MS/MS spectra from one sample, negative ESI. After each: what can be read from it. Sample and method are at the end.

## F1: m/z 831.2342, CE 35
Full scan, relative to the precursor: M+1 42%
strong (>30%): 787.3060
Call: Best ion formula, uncertain: C39H43O20-. This scan alone may not settle the call. Some main peaks are unassigned, so the spectrum may be mixed. Retention time: 3416 s.

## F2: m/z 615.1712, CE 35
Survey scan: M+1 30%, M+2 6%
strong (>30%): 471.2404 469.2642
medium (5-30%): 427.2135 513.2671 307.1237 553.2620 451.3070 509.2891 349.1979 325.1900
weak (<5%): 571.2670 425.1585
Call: Ion formula C30H31O14-; adduct and structure open. This scan alone may not settle the call. Some main peaks are unassigned, so the spectrum may be mixed. Retention time: 3450 s.

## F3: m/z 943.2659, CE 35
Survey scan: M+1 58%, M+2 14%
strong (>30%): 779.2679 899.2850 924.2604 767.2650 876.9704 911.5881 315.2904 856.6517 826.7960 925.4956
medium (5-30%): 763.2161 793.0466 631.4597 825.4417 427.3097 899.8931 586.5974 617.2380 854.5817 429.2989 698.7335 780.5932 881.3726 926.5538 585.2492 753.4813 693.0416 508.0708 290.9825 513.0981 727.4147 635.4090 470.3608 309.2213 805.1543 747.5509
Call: Best ion formula, uncertain: C48H47O20-. Some main peaks are unassigned, so the spectrum may be mixed. Retention time: 3464 s.

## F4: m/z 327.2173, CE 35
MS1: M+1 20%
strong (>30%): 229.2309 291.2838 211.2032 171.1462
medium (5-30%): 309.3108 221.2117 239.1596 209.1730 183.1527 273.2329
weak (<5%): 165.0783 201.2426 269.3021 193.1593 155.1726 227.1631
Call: Ion formula C18H31O5-; adduct and structure open. This scan alone may not settle the call. Some main peaks are unassigned, so the spectrum may be mixed. Retention time: 3558 s.

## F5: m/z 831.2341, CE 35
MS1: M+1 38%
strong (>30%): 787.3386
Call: Best ion formula, uncertain: C39H43O20-. This scan alone may not settle the call. Some main peaks are unassigned, so the spectrum may be mixed. Retention time: 3417 s.

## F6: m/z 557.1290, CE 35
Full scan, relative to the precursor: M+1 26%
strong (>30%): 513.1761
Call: Best ion formula, uncertain: C27H25O13-. This scan alone may not settle the call. Some main peaks are unassigned, so the spectrum may be mixed. Retention time: 3544 s.

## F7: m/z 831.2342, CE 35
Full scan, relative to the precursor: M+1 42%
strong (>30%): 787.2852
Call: Best ion formula, uncertain: C39H43O20-. This scan alone may not settle the call. Some main peaks are unassigned, so the spectrum may be mixed. Retention time: 3415 s.

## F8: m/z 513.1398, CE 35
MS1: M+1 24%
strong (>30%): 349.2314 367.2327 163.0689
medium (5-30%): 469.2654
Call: Ion formula C26H25O11-; adduct and structure open. This scan alone may not settle the call. Some main peaks are unassigned, so the spectrum may be mixed. Retention time: 3553 s.

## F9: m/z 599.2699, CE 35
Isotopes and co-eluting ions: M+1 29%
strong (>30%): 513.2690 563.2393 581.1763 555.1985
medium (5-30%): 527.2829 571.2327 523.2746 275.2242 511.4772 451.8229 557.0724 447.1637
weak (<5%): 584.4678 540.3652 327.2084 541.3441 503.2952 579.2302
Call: Best ion formula, uncertain: C29H43O13-. Some main peaks are unassigned, so the spectrum may be mixed. Retention time: 3542 s.

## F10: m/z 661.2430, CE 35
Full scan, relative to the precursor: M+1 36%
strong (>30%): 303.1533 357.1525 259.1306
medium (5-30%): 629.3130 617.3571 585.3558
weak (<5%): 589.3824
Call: Tentative formulas, best first: C32H41N2O11S- (score 0.15, explains 55%). Retention time: 3437 s.

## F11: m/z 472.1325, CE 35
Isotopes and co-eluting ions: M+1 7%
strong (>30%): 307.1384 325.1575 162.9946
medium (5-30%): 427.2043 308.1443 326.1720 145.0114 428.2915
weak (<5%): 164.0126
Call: Best ion formula, uncertain: C24H23O10-. The selected precursor is its M+1 isotope peak. Retention time: 3462 s.

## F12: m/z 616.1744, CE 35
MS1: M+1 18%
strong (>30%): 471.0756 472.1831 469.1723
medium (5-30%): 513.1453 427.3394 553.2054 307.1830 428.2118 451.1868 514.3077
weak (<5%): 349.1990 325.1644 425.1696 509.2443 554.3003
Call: Tentative formulas, best first: C33H31FN3O4S2- (score 0.27, explains 80%). Retention time: 3534 s.

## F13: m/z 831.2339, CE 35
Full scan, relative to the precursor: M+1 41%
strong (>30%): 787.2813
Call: Best ion formula, uncertain: C39H43O20-. This scan alone may not settle the call. Some main peaks are unassigned, so the spectrum may be mixed. Retention time: 3419 s.

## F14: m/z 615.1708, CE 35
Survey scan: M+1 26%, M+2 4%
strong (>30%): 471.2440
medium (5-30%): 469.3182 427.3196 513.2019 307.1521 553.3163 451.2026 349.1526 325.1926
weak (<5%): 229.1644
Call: Ion formula C30H31O14-; adduct and structure open. This scan alone may not settle the call. Some main peaks are unassigned, so the spectrum may be mixed. Retention time: 3521 s.

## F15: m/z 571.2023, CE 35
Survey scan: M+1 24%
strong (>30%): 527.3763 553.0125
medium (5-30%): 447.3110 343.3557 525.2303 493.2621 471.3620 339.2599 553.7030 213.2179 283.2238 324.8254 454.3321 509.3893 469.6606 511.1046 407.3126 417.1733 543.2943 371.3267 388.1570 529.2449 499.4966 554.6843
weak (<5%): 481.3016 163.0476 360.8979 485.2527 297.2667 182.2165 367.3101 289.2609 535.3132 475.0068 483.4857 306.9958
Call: Best ion formula, uncertain: C26H35O14-. This scan alone may not settle the call. Some main peaks are unassigned, so the spectrum may be mixed. Retention time: 3593 s.

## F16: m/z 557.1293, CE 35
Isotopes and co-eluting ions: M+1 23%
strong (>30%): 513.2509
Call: Best ion formula, uncertain: C27H25O13-. This scan alone may not settle the call. Some main peaks are unassigned, so the spectrum may be mixed. Retention time: 3505 s.

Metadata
Listed for the study as a whole: Petroselinum crispum, blank sample
MS platform: LTQ-FT (Thermo Fisher Scientific)
Sample metadata: treatment: cultivation shelf grown, 15N labeled; organism: Petroselinum crispum; tissue: shoot; cultivar: Paramount
Project: LC-MS analysis of parsley
